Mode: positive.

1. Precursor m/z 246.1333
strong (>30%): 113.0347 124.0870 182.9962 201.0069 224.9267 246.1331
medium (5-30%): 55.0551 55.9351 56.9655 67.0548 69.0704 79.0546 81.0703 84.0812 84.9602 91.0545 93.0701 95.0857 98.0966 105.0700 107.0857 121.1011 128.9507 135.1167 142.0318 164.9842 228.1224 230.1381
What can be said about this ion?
Ion formula probably C11H20NO5+. Another ion of the same compound would help confirm this. tR 6.3 min.

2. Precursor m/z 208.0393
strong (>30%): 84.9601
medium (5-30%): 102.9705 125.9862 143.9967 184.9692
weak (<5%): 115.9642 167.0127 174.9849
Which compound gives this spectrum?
Likely inorganic or metal-containing ion. tR 6.3 min.

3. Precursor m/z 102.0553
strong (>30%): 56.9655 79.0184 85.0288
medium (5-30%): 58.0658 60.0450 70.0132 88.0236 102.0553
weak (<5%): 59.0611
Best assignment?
Ion formula probably C4H8NO2+. Some main peaks are unassigned, so the spectrum may be mixed. tR 6.3 min.

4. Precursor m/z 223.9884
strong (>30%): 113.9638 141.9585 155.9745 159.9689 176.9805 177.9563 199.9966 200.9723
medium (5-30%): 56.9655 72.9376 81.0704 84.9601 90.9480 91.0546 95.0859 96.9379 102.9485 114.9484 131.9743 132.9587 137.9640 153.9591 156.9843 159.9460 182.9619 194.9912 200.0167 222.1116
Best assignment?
Likely inorganic or metal-containing ion. tR 6.3 min.

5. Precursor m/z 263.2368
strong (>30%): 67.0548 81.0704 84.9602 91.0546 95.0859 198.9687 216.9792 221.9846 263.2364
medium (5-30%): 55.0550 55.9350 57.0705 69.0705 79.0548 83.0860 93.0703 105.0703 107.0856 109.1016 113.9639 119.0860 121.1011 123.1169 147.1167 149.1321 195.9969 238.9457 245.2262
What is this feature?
The ion is C18H31O+. tR 6.3 min.
Annotated peaks: 55.0550 C4H7+; 57.0705 C4H9+; 67.0548 C5H7+; 69.0705 C5H9+; 79.0548 C6H7+; 81.0704 C6H9+; 83.0860 C6H11+; 91.0546 C7H7+; 93.0703 C7H9+; 95.0859 C7H11+; 105.0703 C8H9+; 107.0856 C8H11+; 109.1016 C8H13+; 119.0860 C9H11+; 123.1169 C9H15+; 147.1167 C11H15+; 149.1321 C11H17+; 245.2262 C18H29+ (H2O lost); 263.2364 C18H31O+ (precursor)

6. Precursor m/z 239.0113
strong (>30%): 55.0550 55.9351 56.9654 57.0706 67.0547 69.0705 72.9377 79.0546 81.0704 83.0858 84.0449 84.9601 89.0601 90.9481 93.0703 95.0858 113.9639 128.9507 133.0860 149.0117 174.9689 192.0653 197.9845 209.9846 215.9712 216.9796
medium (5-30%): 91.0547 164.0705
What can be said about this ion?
Likely inorganic or metal-containing ion. tR 6.3 min.

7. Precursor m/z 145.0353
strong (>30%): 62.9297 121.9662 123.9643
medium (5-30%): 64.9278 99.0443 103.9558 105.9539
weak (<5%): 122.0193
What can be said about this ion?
Likely inorganic or metal-containing ion. This scan alone may not settle the call. tR 6.3 min.

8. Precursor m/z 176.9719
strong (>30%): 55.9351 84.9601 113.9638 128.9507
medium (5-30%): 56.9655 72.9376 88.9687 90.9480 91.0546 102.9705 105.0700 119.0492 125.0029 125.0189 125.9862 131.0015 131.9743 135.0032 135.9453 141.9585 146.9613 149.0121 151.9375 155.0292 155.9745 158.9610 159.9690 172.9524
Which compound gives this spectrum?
Likely inorganic or metal-containing ion. tR 6.3 min.

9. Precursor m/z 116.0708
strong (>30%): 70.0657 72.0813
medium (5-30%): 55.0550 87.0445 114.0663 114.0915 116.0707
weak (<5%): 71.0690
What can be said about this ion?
[M+H]+ of C5H9NO2; best candidate, uncertain: Proline, O=C(O)C1CCCN1. tR 6.3 min.
Ranked candidates for C5H9NO2 [M+H]+: Proline, O=C(O)C1CCCN1 0.68; 2-imino-3-methylbutanoic acid, CC(C)C(=N)C(=O)O 0.04; 2-(prop-1-enylamino)acetic acid, CC=CNCC(=O)O 0.03; other 0.25
Annotated peaks: 55.0550 C4H7+ (CH3NO2 lost); 70.0657 C4H8N+ (CH2O2 lost); 72.0813 C4H10N+ (CO2 lost); 87.0445 C4H7O2+ (CH3N lost); 116.0707 C5H10NO2+ (precursor)

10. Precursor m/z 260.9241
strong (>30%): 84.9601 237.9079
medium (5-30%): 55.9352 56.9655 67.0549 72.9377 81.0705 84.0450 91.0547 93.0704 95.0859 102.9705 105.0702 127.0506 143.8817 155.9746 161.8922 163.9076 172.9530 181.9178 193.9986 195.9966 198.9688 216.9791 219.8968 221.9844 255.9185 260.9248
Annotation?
Likely inorganic or metal-containing ion. tR 6.3 min.

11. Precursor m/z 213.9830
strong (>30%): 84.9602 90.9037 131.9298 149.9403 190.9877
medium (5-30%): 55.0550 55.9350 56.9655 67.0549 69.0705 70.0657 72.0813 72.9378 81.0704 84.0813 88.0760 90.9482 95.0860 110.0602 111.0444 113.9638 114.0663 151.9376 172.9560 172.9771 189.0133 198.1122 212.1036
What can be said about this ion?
Likely inorganic or metal-containing ion. This scan alone may not settle the call. tR 6.4 min.

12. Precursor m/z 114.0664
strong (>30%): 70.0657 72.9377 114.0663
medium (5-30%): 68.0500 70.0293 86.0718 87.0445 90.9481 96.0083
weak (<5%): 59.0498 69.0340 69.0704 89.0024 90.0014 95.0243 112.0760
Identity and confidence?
Ion formula probably C4H8N3O+. tR 6.4 min.

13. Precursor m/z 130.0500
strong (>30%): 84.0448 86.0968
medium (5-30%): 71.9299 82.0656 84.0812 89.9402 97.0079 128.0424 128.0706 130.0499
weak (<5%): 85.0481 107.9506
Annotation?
[M+H]+ of C5H7NO3; probably Pyroglutamic acid, O=C1CCC(C(=O)O)N1 or a near isomer. tR 6.4 min.
Ranked candidates for C5H7NO3 [M+H]+: Pyroglutamic acid, O=C1CCC(C(=O)O)N1 0.42; 4-hydroxy-2,3-dihydro-1H-pyrrole-2-carboxylic acid, O=C(O)C1CC(O)=CN1 0.03; other 0.55
Annotated peaks: 84.0448 C4H6NO+ (CH2O2 lost); 130.0499 C5H8NO3+ (precursor)

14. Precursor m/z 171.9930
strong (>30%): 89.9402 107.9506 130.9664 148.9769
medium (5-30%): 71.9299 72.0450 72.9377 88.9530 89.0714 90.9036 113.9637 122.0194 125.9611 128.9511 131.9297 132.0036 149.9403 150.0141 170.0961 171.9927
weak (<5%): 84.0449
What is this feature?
Likely inorganic or metal-containing ion. tR 6.4 min.

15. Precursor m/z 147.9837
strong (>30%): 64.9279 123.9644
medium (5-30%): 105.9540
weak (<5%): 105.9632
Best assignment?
Likely inorganic or metal-containing ion. tR 6.4 min.

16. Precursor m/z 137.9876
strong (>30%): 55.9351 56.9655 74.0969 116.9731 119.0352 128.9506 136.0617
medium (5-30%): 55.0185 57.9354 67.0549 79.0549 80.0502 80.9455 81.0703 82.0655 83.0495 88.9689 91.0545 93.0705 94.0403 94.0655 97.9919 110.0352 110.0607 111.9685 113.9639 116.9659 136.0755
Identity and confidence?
Likely inorganic or metal-containing ion. tR 6.4 min.

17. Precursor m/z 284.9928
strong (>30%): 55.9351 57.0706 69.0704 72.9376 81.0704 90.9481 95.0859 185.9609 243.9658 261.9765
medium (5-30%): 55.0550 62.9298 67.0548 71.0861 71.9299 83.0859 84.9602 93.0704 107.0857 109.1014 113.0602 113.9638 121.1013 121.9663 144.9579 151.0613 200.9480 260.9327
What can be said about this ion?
Likely iron adduct ion: FeC9H11NO6+. tR 6.5 min.

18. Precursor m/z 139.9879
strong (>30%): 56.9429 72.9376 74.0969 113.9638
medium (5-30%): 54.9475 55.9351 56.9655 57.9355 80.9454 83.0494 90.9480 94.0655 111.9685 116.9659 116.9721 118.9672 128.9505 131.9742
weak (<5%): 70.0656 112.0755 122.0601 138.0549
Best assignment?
Likely inorganic or metal-containing ion. tR 6.5 min.

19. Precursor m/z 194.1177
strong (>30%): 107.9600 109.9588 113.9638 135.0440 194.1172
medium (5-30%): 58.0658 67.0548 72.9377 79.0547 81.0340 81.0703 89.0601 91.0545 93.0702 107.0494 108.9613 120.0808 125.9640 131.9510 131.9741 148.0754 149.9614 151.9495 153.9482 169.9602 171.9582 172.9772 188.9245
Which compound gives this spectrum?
Ion C11H16NO2+, likely [M+H]+ of C11H15NO2; structure open. Some main peaks are unassigned, so the spectrum may be mixed. tR 6.5 min.

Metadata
MS platform: Q Exactive Plus
Run type: blank
Method: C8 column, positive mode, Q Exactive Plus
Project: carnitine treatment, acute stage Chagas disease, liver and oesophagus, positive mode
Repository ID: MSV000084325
